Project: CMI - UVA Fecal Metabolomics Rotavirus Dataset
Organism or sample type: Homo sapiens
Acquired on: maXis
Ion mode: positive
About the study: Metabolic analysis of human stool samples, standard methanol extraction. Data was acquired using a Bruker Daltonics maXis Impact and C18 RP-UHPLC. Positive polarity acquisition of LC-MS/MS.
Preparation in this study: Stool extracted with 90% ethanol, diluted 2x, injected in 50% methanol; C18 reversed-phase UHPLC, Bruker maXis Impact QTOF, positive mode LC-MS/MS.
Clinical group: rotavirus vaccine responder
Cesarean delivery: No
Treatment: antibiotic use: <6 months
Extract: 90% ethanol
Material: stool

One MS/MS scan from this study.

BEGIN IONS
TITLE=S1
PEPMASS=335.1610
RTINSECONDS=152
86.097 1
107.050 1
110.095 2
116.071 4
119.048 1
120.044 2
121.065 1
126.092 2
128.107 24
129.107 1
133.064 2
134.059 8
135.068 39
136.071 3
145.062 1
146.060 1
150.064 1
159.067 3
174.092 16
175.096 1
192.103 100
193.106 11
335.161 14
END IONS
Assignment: Best ion formula, uncertain: C17H23N2O5+. This ion alone may not settle the call.
Peak formulas, by exact mass: 116.071 C5H10NO2+; 128.107 C7H14NO+; 134.059 C8H8NO+; 135.068 C8H9NO+•; 174.092 C11H12NO+; 192.103 C11H14NO2+; 335.161 precursor
